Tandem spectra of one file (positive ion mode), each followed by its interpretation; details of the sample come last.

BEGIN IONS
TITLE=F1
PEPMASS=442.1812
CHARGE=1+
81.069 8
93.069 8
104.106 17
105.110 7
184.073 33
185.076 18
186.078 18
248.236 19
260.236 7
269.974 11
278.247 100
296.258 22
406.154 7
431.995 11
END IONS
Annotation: Small ions: 104.106 C5H14NO+, 93.069 C7H9+, 81.069 C6H9+. No formula scored well. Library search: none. Eluted at 464 s.

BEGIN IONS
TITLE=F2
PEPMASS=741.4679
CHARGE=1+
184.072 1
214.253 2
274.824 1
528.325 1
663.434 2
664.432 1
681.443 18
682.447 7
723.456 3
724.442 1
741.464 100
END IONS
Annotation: Ion formula probably C45H66NaO7+. A better scan would help confirm this. Eluted at 470 s.

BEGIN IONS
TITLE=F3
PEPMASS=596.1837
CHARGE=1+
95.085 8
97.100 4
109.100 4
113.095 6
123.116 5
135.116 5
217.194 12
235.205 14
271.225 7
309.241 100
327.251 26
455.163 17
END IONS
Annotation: Losses from the precursor: C2H8NO4P to 455.163. Small ions: 135.116 C10H15+, 123.116 C9H15+, 95.085 C7H11+. No formula scored well. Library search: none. Eluted at 472 s.

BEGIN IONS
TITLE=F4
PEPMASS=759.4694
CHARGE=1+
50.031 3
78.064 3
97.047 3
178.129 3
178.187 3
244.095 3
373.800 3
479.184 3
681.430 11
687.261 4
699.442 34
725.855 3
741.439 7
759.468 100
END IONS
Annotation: Ion formula probably C42H65N2O10+. What was isolated is the M+2 isotope of that ion. (p = 0.72). Eluted at 483 s.

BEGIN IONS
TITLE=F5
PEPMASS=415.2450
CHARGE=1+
83.085 18 C6H11+
89.059 19 C4H9O2+
98.983 16 H4O4P+
101.095 28 C6H13O+
124.999 15 C2H6O4P+
133.085 16 C6H13O3+
143.010 94 C2H8O5P+
197.057 22 C6H14O5P+
199.072 100 C6H16O5P+
243.098 99 C8H20O6P+
297.145 35 C12H26O6P+
299.161 17 C12H28O6P+
312.252 15
312.288 51
END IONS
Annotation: Likely formula C18H39O8P ([M+H]+, ion C18H40O8P+). Class: Organic phosphoric acids and derivatives. (p = 0.99). Eluted at 483 s.
Candidates for C18H39O8P [M+H]+, with the chance of each: bis(2-butoxyethyl) 2-(3-hydroxybutoxy)ethyl phosphate, CCCCOCCOP(=O)(OCCOCCCC)OCCOCCC(C)O, p=24%; bis(2-butoxyethyl) 2-(4-hydroxybutoxy)ethyl phosphate, CCCCOCCOP(=O)(OCCOCCCC)OCCOCCCCO, p=10%; bis(2-butoxyethyl) 2-(2-hydroxybutoxy)ethyl phosphate, CCCCOCCOP(=O)(OCCOCCCC)OCCOCC(O)CC (in silico), p=5%; something else, p=61%

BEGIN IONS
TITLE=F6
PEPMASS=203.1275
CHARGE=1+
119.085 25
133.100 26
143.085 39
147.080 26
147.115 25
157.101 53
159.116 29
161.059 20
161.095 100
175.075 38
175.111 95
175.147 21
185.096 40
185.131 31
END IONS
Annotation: The ion is C10H19O4+. May be an in-source fragment. Eluted at 485 s.

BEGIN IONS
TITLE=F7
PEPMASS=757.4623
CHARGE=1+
170.822 4
184.072 8 C9H12O4+•
194.192 4
209.152 4 C13H21O2+
217.123 6
340.400 4
365.186 4
406.936 6
420.956 4
562.039 4
679.428 19 C40H59N2O7+ (C2H6O3 lost)
697.438 58 C40H61N2O8+ (C2H4O2 lost)
739.448 17 C42H63N2O9+ (H2O lost)
757.460 100 precursor
END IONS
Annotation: Ion formula probably C42H65N2O10+. A better scan would help confirm this. (p = 0.86). Eluted at 485 s.

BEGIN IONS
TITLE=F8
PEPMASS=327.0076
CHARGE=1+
98.984 100
113.095 4 C7H13O+
116.994 9
174.991 27
END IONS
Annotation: Ion formula probably C9H19Cl3O4P+. (p = 0.80). Eluted at 490 s.
Candidates for C9H18Cl3O4P [M+H]+, with the chance of each: Tris(2-chloropropyl) phosphate, CC(Cl)COP(=O)(OCC(C)Cl)OCC(C)Cl, p=37%; Tris(1-chloro-2-propyl)phosphate, CC(CCl)OP(=O)(OC(C)CCl)OC(C)CCl, p=17%; bis(1-chloropropan-2-yl) 2-chloropropyl phosphate, CC(Cl)COP(=O)(OC(C)CCl)OC(C)CCl, p=6%; 1-chloropropan-2-yl bis(2-chloropropyl) phosphate, CC(Cl)COP(=O)(OCC(C)Cl)OC(C)CCl, p=4%; Tris(3-chloropropyl) phosphate, O=P(OCCCCl)(OCCCCl)OCCCCl, p=4%; something else, p=32%

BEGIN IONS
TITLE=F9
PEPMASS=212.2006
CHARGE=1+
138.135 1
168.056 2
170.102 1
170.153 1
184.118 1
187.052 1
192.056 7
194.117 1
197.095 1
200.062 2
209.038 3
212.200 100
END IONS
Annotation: Ion formula probably C13H26NO+. A better scan would help confirm this. Eluted at 491 s.

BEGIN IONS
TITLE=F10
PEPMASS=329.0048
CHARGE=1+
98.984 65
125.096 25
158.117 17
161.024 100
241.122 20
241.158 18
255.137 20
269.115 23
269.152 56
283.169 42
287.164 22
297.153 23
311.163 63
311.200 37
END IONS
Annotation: Small ions: 125.096 C8H13O+. No formula scored well. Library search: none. Eluted at 494 s.

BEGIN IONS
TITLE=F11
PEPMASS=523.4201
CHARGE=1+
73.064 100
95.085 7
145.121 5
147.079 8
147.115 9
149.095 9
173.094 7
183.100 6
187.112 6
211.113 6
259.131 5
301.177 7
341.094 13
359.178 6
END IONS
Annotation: Small ions: 149.095 C10H13O+, 145.121 C8H17O2+, 95.085 C7H11+, 73.064 C4H9O+. Candidate ion formulas, none certain: C28H59O8+ (47% of fragment height). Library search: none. Eluted at 497 s.

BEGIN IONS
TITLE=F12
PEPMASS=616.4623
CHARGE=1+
59.049 38 C3H7O+
115.075 8 C6H11O2+
117.054 5 C5H9O3+
117.090 49 C6H13O2+
131.070 5 C6H11O3+
144.102 5
145.086 5 C7H13O3+
175.132 13 C9H19O3+
236.148 81 C10H22NO5+
237.152 5
470.345 60
471.347 9
488.356 100
489.359 16
END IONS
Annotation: The ion is C30H66NO11+. A better scan would help confirm this. (p = 0.97). Eluted at 501 s.

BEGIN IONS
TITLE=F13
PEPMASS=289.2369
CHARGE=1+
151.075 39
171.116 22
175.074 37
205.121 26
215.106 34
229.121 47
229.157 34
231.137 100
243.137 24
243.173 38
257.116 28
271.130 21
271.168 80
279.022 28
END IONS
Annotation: Ion formula probably C16H33O4+. Another ion of the same compound would help confirm this. Eluted at 502 s.

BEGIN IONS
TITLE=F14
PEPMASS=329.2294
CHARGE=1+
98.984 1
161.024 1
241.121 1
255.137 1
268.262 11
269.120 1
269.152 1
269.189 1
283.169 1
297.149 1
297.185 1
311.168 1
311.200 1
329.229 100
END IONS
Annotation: The ion is C16H34NaO5+. Another ion of the same compound would help confirm this. Eluted at 510 s.

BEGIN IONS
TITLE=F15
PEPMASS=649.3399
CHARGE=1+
347.093 2 C12H20NaO10+
487.285 16 C23H44NaO9+
488.288 4
577.353 1
649.337 100 precursor
END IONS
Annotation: Likely formula C29H54O14 ([M+Na]+, ion C29H54NaO14+). (p = 0.98). Eluted at 512 s.

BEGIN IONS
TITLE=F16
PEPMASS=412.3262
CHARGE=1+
71.085 23 C5H11+
89.059 100 C4H9O2+
124.111 84
133.085 75 C6H13O3+
154.121 14 C9H16NO+
177.111 15 C8H17O4+
201.183 7 C12H25O2+
210.988 10
283.173 28 C12H27O7+
305.157 7
315.699 7
394.239 7
407.998 11
412.321 41 precursor
END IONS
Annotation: Ion formula probably C20H46NO7+. (p = 0.58). Eluted at 515 s.

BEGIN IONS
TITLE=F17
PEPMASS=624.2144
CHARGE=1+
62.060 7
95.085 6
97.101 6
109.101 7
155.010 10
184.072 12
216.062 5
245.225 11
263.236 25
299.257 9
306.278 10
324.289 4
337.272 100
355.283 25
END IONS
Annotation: Small ions: 109.101 C8H13+, 97.101 C7H13+, 95.085 C7H11+, 62.060 C2H8NO+. No formula scored well. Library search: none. Eluted at 518 s.

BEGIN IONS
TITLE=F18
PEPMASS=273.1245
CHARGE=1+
71.085 6 C5H11+
203.046 100 C10H12KO2+ (C5H10 lost)
255.173 9
273.126 36 precursor
END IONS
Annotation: Ion formula probably C15H22KO2+. Another ion of the same compound would help confirm this. (p = 0.62). Eluted at 527 s.

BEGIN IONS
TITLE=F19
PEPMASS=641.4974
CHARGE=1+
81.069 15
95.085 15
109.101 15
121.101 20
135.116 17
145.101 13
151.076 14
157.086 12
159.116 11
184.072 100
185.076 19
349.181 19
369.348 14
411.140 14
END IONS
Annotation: Small ions: 159.116 C12H15+, 145.101 C11H13+, 135.116 C10H15+, 121.101 C9H13+, 109.101 C8H13+, 95.085 C7H11+, 81.069 C6H9+. No formula scored well. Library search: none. Eluted at 529 s.

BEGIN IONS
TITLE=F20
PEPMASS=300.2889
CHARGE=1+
104.070 5 C4H10NO2+
240.140 1
240.268 1 C16H34N+ (C2H4O2 lost)
282.190 1
300.289 100 precursor
END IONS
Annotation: Likely formula C18H37NO2 ([M+H]+, ion C18H38NO2+). (p = 0.71). Eluted at 530 s.

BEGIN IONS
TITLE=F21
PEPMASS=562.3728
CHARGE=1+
104.106 100 C5H14NO+
105.109 7
132.101 33 C6H14NO2+
178.106 9 C7H16NO4+
562.371 55 precursor
END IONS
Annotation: [M+H]+ of C32H51NO7; a weak lead is LDGCC 22:6, CCC=CCC=CCC=CCC=CCC=CCC=CCCC(=O)OCC(O)COC(OCC[N+](C)(C)C)C(=O)[O-] or something close to it. (p = 0.65). Eluted at 531 s.
Candidates for C32H51NO7 [M+H]+, with the chance of each: LDGCC 22:6, CCC=CCC=CCC=CCC=CCC=CCC=CCCC(=O)OCC(O)COC(OCC[N+](C)(C)C)C(=O)[O-], p=65%; CCC=CCC=CCC=CCC=CCC=CCC=CCCC(=O)OC(CO)COC(OCC[N+](C)(C)C)C(=O)[O-] (in silico), p=3%; something else, p=32%

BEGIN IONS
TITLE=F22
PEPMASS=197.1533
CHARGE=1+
57.069 3 C4H9+
141.054 8
141.090 46 C8H13O2+ (C4H8 lost)
179.106 5
197.153 100 precursor
END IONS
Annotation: Likely formula C12H20O2 ([M+H]+, ion C12H21O2+). (p = 0.89). Eluted at 531 s.

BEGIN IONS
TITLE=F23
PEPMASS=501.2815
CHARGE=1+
89.059 52
107.085 46 C8H11+
121.100 80 C9H13+
133.085 68
135.079 56 C9H11O+
149.096 50 C10H13O+
159.116 60 C12H15+
163.074 69 C10H11O2+
163.111 51 C11H15O+
165.090 53 C10H13O2+
167.106 45 C10H15O2+
231.138 57 C15H19O2+
329.208 46 C19H30NaO3+
373.198 100
END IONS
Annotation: Ion formula probably C27H42NaO7+. A better scan would help confirm this. (p = 0.80). Eluted at 536 s.

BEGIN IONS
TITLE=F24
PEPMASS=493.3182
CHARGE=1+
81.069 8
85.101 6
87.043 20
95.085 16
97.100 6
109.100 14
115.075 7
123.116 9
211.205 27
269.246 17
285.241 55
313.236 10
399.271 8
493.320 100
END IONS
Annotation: Candidate ion formulas, none certain: C25H49O7S+ (96% of fragment height); C27H46N2O4P+ (92% of fragment height). If right, neutral C25H48O7S, [M+H]+. Assuming C25H49O7S+: assigned ions: 399.271 C22H39O6+, 313.236 C18H33O4+, 285.241 C17H33O3+, 269.246 C17H33O2+, 211.205 C14H27O+, 123.116 C9H15+, 115.075 C6H11O2+, 109.100 C8H13+, 97.100 C7H13+, 95.085 C7H11+, 87.043 C4H7O2+, 85.101 C6H13+, 81.069 C6H9+. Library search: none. Eluted at 537 s.

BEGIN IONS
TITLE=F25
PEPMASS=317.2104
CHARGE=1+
149.095 3 C10H13O+
175.111 3 C12H15O+
189.126 3 C13H17O+
215.142 5 C15H19O+
243.137 4 C16H19O2+ (C4H10O lost)
253.193 3 C19H25+ (CH2O2 + H2O lost)
257.126 4
257.152 6 C17H21O2+ (C3H8O lost)
271.205 18 C19H27O+ (CH2O2 lost)
285.147 4
285.186 4
299.162 8
299.197 9
317.209 100 precursor
END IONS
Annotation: Likely formula C20H28O3 ([M+H]+, ion C20H29O3+). (p = 0.84). Eluted at 540 s.
Candidates, with the chance of each: 7-oxo-13-epi-pimara-8,15-dien-18-oic acid, C=CC1(C)CCC2=C(C1)C(=O)CC1C(C)(C(=O)O)CCCC21C as [M+H]+, p=7%; CC(C)C1(O)C=C2C(=O)CC3C(C)(C(=O)O)CCCC3(C)C2CC1 as [M+H-H2O]+, p=5%; Pisiferic acid, CC(C)c1cc2c(cc1O)C1(C(=O)O)CCCC(C)(C)C1CC2 as [M+H]+, p=3%; something else, p=85%

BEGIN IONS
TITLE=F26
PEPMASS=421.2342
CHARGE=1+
71.085 6 C5H11+
85.100 5 C6H13+
95.085 9 C7H11+
98.983 9 H4O4P+
109.100 6 C8H13+
136.999 46 C3H6O4P+
155.010 100 C3H8O5P+
193.025 26 C6H10O5P+
211.036 23 C6H12O6P+
211.205 6 C14H27O+
285.241 51 C17H33O3+
286.244 7
421.234 23 precursor
END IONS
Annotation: Likely the lipid LPG 14:0 (C20H41O9P, [M+H-2H2O]+). (p = 0.75). Eluted at 542 s.

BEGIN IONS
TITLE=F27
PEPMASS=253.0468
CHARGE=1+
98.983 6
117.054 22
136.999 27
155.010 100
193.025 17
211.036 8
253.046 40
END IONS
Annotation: Losses from the precursor: C2H4O2 to 193.025. Candidate ion formulas, none certain: C8H14O7P+ (91% of fragment height); C13H10NaO4+ (94% of fragment height); C10H14KO5+ (91% of fragment height). If right, neutral C8H13O7P, [M+H]+. Assuming C8H14O7P+: main product ions: 211.036 C6H12O6P+, 193.025 C6H10O5P+, 155.010 C3H8O5P+, 136.999 C3H6O4P+, 117.054 C5H9O3+, 98.983 H4O4P+. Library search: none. Eluted at 544 s.

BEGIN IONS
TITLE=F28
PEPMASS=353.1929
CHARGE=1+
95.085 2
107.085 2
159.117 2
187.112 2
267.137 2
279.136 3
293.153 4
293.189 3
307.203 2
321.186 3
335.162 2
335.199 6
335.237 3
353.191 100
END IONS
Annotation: Small ions: 107.085 C8H11+, 95.085 C7H11+. No formula scored well. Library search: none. Eluted at 555 s.

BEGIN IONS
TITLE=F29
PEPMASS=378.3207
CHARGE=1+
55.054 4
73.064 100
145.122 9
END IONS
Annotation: Candidate ion formulas, none certain: C20H44NO5+ (42% of fragment height). If right, neutral C20H40O5, [M+NH4]+. Assuming C20H44NO5+: fragments: 145.122 C8H17O2+, 73.064 C4H9O+, 55.054 C4H7+. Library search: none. Eluted at 562 s.

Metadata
Source given for the study: environmental samples
Instrument: LTQ Orbitrap Elite
Study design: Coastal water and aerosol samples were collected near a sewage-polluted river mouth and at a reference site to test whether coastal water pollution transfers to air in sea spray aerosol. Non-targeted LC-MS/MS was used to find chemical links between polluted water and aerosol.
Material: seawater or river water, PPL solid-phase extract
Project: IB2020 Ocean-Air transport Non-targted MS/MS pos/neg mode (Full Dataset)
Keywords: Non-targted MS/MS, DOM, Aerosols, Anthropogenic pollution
